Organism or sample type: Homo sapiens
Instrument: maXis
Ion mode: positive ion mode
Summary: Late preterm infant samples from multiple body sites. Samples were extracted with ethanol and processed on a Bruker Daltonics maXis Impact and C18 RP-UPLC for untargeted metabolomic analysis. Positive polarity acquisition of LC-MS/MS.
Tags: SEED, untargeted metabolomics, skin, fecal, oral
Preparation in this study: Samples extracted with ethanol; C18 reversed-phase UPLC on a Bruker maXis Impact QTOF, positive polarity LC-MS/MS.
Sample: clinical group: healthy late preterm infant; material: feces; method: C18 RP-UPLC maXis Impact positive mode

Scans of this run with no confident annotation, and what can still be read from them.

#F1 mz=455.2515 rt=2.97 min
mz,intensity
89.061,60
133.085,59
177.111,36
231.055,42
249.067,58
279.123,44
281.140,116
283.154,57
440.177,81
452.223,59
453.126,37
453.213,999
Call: The ion is C20H39O11+. Another ion of the same compound would help confirm this. Much of the strong signal is not assigned to this ion.

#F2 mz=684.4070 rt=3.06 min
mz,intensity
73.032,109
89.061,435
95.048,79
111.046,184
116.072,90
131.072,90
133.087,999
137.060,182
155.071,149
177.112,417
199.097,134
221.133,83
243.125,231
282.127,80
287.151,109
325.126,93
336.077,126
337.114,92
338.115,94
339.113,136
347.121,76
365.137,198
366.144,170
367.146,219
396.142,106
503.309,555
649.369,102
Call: Neutral losses: H2O + NH3 to 649.369. Small ions: 116.072 C5H10NO2+, 89.061 C4H9O2+.

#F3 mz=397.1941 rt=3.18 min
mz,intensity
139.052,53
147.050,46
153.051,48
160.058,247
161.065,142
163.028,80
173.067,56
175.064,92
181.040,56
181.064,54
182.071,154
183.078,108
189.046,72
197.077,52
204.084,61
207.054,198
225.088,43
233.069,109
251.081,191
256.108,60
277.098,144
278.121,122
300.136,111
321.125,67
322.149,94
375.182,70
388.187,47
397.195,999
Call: No annotation.

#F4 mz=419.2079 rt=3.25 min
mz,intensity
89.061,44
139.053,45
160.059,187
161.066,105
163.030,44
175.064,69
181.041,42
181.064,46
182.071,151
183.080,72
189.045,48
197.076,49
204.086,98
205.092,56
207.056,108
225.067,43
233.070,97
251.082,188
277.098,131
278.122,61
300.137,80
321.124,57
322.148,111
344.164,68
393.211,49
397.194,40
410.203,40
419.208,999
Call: Small ions: 89.061 C4H9O2+.

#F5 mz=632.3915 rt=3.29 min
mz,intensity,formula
87.045,66,C4H7O2+
89.061,400,C4H9O2+
99.045,175,C5H7O2+
111.045,140,C6H7O2+
129.057,95,
133.087,999,C6H13O3+
155.071,238,C8H11O3+
160.043,327,
173.082,151,C8H13O4+
175.099,99,
177.114,302,C8H17O4+
181.050,88,C9H9O4+
199.099,97,C10H15O4+
221.140,73,C10H21O5+
261.137,64,
277.099,93,
287.153,65,
305.162,100,C14H25O7+
321.126,81,
585.285,914,
586.290,237,
587.334,527,C26H51O14+
588.334,139,
611.333,119,
629.264,63,
629.342,489,
630.349,122,
632.393,453,C28H58NO14+ (precursor)
Call: Tentative composition C28H58NO14+. Another ion of the same compound would help confirm this. Confidence 0.73.

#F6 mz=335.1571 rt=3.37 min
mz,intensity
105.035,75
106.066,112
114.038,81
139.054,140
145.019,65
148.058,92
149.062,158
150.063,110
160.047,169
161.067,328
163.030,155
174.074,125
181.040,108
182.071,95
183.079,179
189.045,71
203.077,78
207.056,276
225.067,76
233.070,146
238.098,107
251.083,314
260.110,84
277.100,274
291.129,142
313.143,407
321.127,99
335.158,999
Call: Likely metal adduct ion. Confidence 0.70.

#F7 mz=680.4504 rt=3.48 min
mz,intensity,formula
87.046,34,
89.061,433,C4H9O2+
131.071,49,C6H11O3+
133.087,999,C6H13O3+
134.091,76,
175.099,52,C8H15O4+
177.114,473,C8H17O4+
178.117,45,
221.140,116,C10H21O5+
265.166,47,C12H25O6+
309.193,30,
337.108,58,
353.220,32,
365.141,126,
366.145,31,
635.392,237,C28H59O15+
636.395,90,
680.451,845,C30H66NO15+ (precursor)
Call: [M+NH4]+ of C30H62O15; a weak lead is OCCOCCOCCOCCOCCOCCOCCCCOCCOCCOCCOCCOCCOCCOCCO or something close to it. Confidence 0.51.
Chance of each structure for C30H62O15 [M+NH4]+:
- CCOCCOCCOCCOCCOCCOCCOCCOCCOCCOCCOCCOCCOCCOCCO: 30%
- OCCOCCOCCOCCOCCOCCOCCCCOCCOCCOCCOCCOCCOCCOCCO: 17%
- other: 53%

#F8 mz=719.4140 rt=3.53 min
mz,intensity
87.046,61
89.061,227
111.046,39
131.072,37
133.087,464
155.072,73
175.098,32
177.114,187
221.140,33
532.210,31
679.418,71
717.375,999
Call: Small ions: 89.061 C4H9O2+, 87.046 C4H7O2+.

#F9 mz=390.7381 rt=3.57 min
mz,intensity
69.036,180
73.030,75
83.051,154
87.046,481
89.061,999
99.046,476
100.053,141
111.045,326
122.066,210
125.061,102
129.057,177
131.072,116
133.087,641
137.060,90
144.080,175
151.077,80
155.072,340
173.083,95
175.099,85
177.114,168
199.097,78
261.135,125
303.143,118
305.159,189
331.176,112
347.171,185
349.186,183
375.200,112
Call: Small ions: 89.061 C4H9O2+, 87.046 C4H7O2+, 73.030 C3H5O2+.

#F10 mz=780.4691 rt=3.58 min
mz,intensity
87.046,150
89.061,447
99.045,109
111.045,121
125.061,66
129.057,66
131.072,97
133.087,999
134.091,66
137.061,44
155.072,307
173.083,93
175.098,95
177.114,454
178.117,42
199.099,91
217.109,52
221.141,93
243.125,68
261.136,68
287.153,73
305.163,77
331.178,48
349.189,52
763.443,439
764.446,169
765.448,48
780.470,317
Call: Neutral losses: NH3 to 763.443. Small ions: 89.061 C4H9O2+, 87.046 C4H7O2+.

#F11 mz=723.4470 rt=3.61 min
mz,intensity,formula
87.046,92,C4H7O2+
89.061,599,C4H9O2+
131.071,75,C6H11O3+
133.087,999,C6H13O3+
134.091,74,
175.098,70,C8H15O4+
177.114,407,C8H17O4+
178.118,37,
221.140,68,C10H21O5+
723.447,33,C32H67O17+ (precursor)
Call: [M+H]+ of C32H66O17; best candidate, uncertain: HO-PEG16-OH, OCCOCCOCCOCCOCCOCCOCCOCCOCCOCCOCCOCCOCCOCCOCCOCCO. Confidence 0.69.
Chance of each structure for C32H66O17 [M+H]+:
- HO-PEG16-OH, OCCOCCOCCOCCOCCOCCOCCOCCOCCOCCOCCOCCOCCOCCOCCOCCO: 69%
- other: 31%

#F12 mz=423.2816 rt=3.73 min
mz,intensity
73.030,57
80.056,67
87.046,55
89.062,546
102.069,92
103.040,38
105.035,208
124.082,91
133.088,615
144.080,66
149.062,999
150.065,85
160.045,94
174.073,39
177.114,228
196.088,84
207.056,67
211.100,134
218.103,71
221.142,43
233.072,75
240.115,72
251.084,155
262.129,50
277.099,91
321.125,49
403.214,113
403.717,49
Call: Small ions: 89.062 C4H9O2+, 87.046 C4H7O2+, 73.030 C3H5O2+.

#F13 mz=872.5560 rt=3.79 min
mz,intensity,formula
87.046,83,C4H7O2+
89.061,448,C4H9O2+
131.072,76,C6H11O3+
133.088,999,C6H13O3+
134.090,81,
175.099,83,C8H15O4+
177.114,477,C8H17O4+
178.118,51,
219.125,31,
221.141,112,C10H21O5+
265.167,59,C12H25O6+
309.195,43,
353.222,37,
397.247,34,
855.531,204,
856.532,101,
872.558,398,
Call: [M+NH4]+ of C38H78O20; best candidate, uncertain: OCCOCCOCCOCCOCCOCCOCCOCCOCCOCCOCCOCCOCCOCCOCCOCCOCCOCCOCCO. Likely class: Organooxygen compounds. Confidence 0.70.
Chance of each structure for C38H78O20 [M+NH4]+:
- OCCOCCOCCOCCOCCOCCOCCOCCOCCOCCOCCOCCOCCOCCOCCOCCOCCOCCOCCO: 70%
- other: 30%

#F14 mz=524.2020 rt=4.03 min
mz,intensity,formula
106.066,142,C7H8N+
107.087,166,C8H11+
109.103,179,C8H13+
119.087,119,C9H11+
121.102,201,C9H13+
123.118,218,C9H15+
131.088,158,C7H15S+
133.101,280,C10H13+
135.118,118,C10H15+
137.097,205,C9H13O+
145.102,203,C11H13+
149.098,146,C10H13O+
151.114,109,C10H15O+
155.087,115,C12H11+
157.102,209,C12H13+
159.118,193,C12H15+
171.119,142,
174.059,161,C7H12NO2S+
197.133,117,C15H17+
201.068,999,
209.133,150,
251.182,156,
269.193,149,
306.125,235,
334.121,185,
349.220,160,
367.162,145,
393.282,221,
Call: Tentative composition C26H30N5O5S+. This scan alone may not settle the call. Confidence 0.70.

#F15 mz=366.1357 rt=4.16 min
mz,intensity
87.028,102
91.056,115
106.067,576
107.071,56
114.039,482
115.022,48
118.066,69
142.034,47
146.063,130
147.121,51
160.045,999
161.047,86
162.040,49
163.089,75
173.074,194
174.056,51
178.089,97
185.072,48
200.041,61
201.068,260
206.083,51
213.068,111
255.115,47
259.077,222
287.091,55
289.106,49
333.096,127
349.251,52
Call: Candidate ion formulas, none certain: C13H24N3O7S+ 0.09.
